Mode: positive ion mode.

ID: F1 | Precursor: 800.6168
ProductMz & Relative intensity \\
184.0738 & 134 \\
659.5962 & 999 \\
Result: Composition C45H87NO8P+; not identified further. Likely class: Glycerophospholipids. Confidence 1.00. It comes off at 477 s.
Peaks: 184.0738 C5H15NO4P+; 659.5962 C43H79O4+

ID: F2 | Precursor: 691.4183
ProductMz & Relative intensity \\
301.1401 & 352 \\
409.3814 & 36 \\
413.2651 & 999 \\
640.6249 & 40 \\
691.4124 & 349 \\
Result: Tentative composition C40H60NaO8+. A better scan would help confirm this. Confidence 0.82. It comes off at 555 s.
Peaks: 301.1401 C16H22NaO4+; 691.4124 precursor

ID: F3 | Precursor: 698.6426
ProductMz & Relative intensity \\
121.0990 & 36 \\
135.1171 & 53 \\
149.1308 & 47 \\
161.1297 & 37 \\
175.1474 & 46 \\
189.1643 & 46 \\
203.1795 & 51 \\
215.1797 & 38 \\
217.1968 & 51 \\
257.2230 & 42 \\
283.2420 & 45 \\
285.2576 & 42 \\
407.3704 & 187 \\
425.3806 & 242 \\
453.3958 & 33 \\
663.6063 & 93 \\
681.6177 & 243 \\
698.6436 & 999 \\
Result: Ion C46H84NO3+, likely [M+NH4]+ of C46H80O3; structure open. Confidence 0.87. It comes off at 550 s.
Peaks: 135.1171 C10H15+; 175.1474 C13H19+; 189.1643 C14H21+; 203.1795 C15H23+; 215.1797 C16H23+; 283.2420 C21H31+; 285.2576 C21H33+; 453.3958 C31H51NO+•; 663.6063 C46H79O2+ (loss of H2O + NH3); 681.6177 C46H81O3+ (loss of NH3); 698.6436 precursor
Chance of each structure for C46H80O3 [M+NH4]+: C=C(C)C1CCC2(C)CCC3(C)C(CCC4C5(C)C(OC(=O)CCCCCCCCCCCCCCC)CC(O)C(C)(C)C5CCC43C)C12 0.12; Faradiol 3-palmitate, CCCCCCCCCCCCCCCC(=O)OC1CCC2(C)C(CCC3(C)C2CCC2C4C(C)C(C)=CCC4(C)C(O)CC23C)C1(C)C 0.07; none of these 0.81

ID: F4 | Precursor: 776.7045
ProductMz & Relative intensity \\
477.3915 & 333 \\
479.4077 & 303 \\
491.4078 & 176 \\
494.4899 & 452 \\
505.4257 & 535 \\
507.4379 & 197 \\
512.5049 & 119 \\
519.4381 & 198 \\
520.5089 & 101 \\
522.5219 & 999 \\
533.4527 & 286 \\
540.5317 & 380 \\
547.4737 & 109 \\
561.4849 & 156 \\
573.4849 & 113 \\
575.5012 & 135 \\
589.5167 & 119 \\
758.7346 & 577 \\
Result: Tentative composition C49H92NO5+. What was isolated is the M+2 isotope of that ion. Confidence 0.51. It comes off at 568 s.

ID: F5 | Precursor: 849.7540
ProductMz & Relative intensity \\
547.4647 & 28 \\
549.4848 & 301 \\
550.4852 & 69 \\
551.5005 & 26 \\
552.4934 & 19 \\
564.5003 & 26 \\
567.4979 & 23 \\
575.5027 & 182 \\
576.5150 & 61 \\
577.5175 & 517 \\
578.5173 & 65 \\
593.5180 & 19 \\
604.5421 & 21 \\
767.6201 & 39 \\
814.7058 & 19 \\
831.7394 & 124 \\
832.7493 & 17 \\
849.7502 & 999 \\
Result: Tentative composition C53H101O7+. This ion alone may not settle the call. Confidence 0.80. It comes off at 565 s.
Peaks: 549.4848 C35H65O4+; 551.5005 C35H67O4+; 567.4979 C35H67O5+; 575.5027 C37H67O4+; 577.5175 C37H69O4+; 831.7394 C53H99O6+ (loss of H2O); 849.7502 precursor

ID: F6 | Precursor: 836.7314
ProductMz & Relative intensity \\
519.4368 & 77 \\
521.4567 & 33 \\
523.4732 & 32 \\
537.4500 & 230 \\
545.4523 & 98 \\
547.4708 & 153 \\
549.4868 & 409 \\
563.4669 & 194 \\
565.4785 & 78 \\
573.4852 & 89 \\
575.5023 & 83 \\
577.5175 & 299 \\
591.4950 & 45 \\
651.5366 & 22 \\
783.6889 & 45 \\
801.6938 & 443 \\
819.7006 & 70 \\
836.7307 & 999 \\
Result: Tentative composition C51H98NO7+. It comes off at 538 s.
Peaks: 519.4368 C33H59O4+; 521.4567 C33H61O4+; 523.4732 C33H63O4+; 537.4500 C33H61O5+; 547.4708 C35H63O4+; 549.4868 C35H65O4+; 563.4669 C35H63O5+; 565.4785 C35H65O5+; 575.5023 C37H67O4+; 577.5175 C37H69O4+; 591.4950 C37H67O5+; 783.6889 C51H91O5+ (loss of 2 H2O + NH3); 801.6938 C51H93O6+ (loss of H2O + NH3); 819.7006 C51H95O7+ (loss of NH3); 836.7307 precursor

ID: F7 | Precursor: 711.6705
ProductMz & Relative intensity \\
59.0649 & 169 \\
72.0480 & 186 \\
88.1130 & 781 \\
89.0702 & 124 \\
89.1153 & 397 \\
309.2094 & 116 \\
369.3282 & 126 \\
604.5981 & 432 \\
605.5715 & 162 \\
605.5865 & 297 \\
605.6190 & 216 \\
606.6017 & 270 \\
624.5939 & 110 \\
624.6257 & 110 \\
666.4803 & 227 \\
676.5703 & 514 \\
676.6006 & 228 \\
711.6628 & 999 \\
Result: Fragments with one fitting formula: 89.0702 C3H9N2O+, 88.1130 C5H14N+. Formula: undetermined. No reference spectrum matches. It comes off at 512 s.

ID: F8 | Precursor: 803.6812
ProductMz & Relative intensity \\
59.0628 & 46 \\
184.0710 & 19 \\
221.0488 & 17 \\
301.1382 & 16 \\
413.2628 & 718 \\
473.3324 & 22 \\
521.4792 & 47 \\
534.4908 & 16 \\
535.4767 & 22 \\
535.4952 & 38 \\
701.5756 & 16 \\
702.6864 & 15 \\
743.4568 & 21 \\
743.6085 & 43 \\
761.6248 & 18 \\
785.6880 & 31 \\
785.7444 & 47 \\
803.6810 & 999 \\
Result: Tentative composition C49H91N2O6+. This ion alone may not settle the call. Confidence 0.60. It comes off at 565 s.
Peaks: 413.2628 C21H37N2O6+; 803.6810 precursor

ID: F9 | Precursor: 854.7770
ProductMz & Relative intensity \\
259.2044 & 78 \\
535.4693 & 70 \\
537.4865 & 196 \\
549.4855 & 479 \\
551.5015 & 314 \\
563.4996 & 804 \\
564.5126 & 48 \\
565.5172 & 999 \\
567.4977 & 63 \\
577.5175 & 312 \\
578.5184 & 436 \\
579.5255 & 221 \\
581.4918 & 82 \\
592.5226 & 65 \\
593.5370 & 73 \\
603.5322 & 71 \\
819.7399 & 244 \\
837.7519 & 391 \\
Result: Mass differences fit NH3 to 837.7519, H2O + NH3 to 819.7399. Formula: undetermined. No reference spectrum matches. It comes off at 565 s.

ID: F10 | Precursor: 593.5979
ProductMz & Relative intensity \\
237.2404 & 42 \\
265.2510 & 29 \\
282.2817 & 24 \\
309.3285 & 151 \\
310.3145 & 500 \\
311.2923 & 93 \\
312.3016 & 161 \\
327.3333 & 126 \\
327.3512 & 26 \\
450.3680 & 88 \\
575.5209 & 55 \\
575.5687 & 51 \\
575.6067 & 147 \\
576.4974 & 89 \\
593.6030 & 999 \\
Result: Ion C38H77N2O2+, likely [M+H]+ of C38H76N2O2; structure open. It comes off at 496 s.

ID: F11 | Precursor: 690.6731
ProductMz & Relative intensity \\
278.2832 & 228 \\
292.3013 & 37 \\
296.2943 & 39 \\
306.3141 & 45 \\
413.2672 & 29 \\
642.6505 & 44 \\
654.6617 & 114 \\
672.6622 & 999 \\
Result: Ion C45H88NO3+, likely [M+H]+ of C45H87NO3; structure open. Likely class: Sphingolipids. A better scan would help confirm this. Confidence 0.91. It comes off at 542 s.
Peaks: 278.2832 C19H36N+; 306.3141 C21H40N+; 642.6505 C44H84NO+ (loss of CH4O2); 672.6622 C45H86NO2+ (loss of H2O)

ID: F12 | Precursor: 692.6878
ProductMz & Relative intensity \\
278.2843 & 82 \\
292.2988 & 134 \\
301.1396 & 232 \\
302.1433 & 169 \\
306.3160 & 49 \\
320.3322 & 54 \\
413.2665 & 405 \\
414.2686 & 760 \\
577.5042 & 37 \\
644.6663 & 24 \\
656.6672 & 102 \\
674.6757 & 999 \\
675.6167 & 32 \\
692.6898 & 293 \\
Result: Mass differences fit H2O to 674.6757, 2 H2O to 656.6672. Formula: undetermined. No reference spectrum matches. It comes off at 567 s.

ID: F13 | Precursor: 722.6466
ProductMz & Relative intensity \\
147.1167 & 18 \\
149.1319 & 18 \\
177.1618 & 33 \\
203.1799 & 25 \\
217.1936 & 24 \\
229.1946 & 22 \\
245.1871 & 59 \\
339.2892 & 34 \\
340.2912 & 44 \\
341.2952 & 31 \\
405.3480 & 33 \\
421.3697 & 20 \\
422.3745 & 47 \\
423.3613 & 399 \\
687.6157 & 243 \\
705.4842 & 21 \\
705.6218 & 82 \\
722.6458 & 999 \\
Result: Tentative composition C45H86NO5+. What was isolated is the M+2 isotope of that ion. It comes off at 538 s.

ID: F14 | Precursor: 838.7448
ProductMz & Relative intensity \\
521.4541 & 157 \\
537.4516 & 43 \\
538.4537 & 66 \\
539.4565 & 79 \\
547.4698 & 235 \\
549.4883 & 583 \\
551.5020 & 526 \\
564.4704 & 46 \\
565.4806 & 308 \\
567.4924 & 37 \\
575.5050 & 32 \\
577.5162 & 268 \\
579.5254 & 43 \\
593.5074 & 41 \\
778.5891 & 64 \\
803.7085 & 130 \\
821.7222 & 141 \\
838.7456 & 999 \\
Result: Ion C51H100NO7+, likely [M+NH4]+ of C51H96O7; structure open. Likely class: Glycerolipids. Confidence 0.90. It comes off at 553 s.
Peaks: 521.4541 C33H61O4+; 537.4516 C33H61O5+; 549.4883 C35H65O4+; 551.5020 C35H67O4+; 565.4806 C35H65O5+; 577.5162 C37H69O4+; 803.7085 C51H95O6+ (loss of H2O + NH3); 821.7222 C51H97O7+ (loss of NH3); 838.7456 precursor

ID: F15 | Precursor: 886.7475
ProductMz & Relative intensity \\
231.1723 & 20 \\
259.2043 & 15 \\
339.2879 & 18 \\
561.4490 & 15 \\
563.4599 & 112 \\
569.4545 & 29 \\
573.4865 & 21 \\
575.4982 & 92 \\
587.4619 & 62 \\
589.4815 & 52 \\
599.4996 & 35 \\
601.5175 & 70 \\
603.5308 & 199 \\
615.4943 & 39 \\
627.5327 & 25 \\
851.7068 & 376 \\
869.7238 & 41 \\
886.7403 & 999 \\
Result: Mass differences fit NH3 to 869.7238, H2O + NH3 to 851.7068. Formula: undetermined. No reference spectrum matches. It comes off at 548 s.

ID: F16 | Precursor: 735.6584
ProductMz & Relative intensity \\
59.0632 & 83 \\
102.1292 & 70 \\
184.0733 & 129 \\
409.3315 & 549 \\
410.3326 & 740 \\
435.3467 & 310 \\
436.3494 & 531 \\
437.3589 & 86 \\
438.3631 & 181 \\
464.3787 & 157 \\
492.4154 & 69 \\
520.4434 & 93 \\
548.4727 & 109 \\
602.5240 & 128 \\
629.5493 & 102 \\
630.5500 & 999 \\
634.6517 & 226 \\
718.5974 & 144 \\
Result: Composition C45H87N2O5+; not identified further. This ion alone may not settle the call. It comes off at 540 s.

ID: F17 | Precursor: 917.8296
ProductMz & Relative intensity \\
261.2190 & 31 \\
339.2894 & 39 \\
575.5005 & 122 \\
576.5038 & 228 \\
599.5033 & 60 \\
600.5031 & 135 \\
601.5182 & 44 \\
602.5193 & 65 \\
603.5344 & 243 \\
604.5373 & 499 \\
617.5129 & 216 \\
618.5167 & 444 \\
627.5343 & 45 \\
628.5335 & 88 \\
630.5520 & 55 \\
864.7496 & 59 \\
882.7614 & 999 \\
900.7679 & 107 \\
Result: Tentative composition C57H109N2O6+. This ion alone may not settle the call. Confidence 0.74. It comes off at 566 s.
Peaks: 603.5344 C39H71O4+; 617.5129 C39H69O5+; 618.5167 C39H70O5+•

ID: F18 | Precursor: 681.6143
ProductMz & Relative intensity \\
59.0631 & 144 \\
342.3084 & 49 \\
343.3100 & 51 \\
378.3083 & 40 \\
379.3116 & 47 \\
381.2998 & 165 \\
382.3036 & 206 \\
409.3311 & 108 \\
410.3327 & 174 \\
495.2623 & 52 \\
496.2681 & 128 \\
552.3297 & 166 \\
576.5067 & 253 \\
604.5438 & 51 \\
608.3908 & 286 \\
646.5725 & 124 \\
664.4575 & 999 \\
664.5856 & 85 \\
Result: Composition C41H81N2O5+; not identified further. This ion alone may not settle the call. It comes off at 509 s.

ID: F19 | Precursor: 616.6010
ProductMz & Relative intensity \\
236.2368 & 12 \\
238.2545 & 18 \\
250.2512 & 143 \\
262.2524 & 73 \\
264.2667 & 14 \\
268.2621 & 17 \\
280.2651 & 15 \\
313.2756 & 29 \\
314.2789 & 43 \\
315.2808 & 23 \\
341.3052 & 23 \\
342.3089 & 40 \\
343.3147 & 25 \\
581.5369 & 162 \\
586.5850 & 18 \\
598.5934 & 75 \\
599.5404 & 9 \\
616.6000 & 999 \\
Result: Tentative composition C41H78NO2+. It comes off at 498 s.

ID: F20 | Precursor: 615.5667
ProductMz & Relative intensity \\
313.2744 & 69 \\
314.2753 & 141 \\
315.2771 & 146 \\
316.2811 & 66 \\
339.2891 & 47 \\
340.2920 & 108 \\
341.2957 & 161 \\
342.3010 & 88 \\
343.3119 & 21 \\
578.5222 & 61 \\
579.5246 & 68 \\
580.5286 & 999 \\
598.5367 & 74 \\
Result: Mass differences fit H2O + NH3 to 580.5286. Ranked ion formulas (unconfirmed): C36H75N2O5+, score 0.84. Assuming C36H75N2O5+: fragment formulas: 598.5367 C36H72NO5+, 580.5286 C36H70NO4+, 342.3010 C20H40NO3+, 315.2771 C21H35N2+, 313.2744 C19H37O3+. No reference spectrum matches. It comes off at 481 s.

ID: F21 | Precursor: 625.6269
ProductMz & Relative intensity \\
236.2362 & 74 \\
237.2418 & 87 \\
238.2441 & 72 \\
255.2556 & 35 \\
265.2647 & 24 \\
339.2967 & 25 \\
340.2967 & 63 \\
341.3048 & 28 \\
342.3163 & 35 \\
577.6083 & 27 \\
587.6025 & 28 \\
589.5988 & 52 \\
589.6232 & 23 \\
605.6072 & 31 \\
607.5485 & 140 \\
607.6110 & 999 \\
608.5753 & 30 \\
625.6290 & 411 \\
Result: Ranked ion formulas (unconfirmed): C39H81N2O3+, score 0.13. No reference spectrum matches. It comes off at 511 s.

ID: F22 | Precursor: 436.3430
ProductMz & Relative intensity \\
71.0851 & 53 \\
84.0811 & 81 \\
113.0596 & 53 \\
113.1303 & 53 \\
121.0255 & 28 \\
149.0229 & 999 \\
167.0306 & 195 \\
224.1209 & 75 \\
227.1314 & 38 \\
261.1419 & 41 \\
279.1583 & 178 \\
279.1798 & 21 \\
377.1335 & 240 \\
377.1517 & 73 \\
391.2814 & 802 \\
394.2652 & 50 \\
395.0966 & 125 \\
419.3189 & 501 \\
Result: Fragments with one fitting formula: 84.0811 C5H10N+, 71.0851 C5H11+. Formula: undetermined. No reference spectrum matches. It comes off at 500 s.

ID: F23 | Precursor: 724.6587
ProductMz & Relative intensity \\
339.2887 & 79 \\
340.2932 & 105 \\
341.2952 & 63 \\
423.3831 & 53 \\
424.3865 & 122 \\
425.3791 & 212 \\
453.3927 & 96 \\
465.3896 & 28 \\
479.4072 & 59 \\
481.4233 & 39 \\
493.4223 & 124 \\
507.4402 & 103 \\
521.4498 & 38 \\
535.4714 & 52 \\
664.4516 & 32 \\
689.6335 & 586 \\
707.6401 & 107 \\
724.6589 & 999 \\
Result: Tentative composition C48H86NO3+. A better scan would help confirm this. It comes off at 555 s.

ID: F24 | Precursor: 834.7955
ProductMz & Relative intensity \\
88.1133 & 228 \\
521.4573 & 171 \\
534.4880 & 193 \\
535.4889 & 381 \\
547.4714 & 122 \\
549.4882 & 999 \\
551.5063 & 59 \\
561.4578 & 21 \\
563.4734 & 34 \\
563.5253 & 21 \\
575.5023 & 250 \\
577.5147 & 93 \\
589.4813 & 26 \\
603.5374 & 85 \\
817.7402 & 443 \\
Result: Tentative composition C53H104NO5+. A better scan would help confirm this. It comes off at 573 s.

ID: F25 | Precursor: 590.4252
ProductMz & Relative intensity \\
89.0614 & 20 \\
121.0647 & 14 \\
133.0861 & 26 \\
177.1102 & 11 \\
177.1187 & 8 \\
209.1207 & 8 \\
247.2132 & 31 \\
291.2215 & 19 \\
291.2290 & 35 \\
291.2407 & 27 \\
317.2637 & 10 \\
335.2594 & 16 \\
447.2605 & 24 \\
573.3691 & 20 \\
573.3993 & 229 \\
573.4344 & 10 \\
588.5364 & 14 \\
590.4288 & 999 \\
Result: [M+NH4]+ of C31H56O9; a weak lead is CCCCCCCCCc1ccc(OCCOCCOCCOCCOCCOCCOCCOCCO)cc1 or something close to it. Confidence 0.52. It comes off at 544 s.
Peaks: 121.0647 C8H9O+; 447.2605 C22H39O9+; 573.3993 C31H57O9+ (loss of NH3); 590.4288 precursor
Chance of each structure for C31H56O9 [M+NH4]+: CCCCCCCCCc1ccc(OCCOCCOCCOCCOCCOCCOCCOCCO)cc1 0.24; CCCCCCC(C)(C)c1ccc(OCCOCCOCCOCCOCCOCCOCCOCCO)cc1 0.11; CCCCC(CCCC)c1ccc(OCCOCCOCCOCCOCCOCCOCCOCCO)cc1 0.04; CCC(C)CCC(CC)c1ccc(OCCOCCOCCOCCOCCOCCOCCOCCO)cc1 0.04; none of these 0.57

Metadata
Source: Homo sapiens
Medium: delipidated serum DMEM
Treatment: oleic acid 200 uM
Material: cultured hepatoma cells
Time: 24 h
Genotype: empty vector control
Strain: HuH-7 Lok
Method: positive mode QTOF lipidomics
Title: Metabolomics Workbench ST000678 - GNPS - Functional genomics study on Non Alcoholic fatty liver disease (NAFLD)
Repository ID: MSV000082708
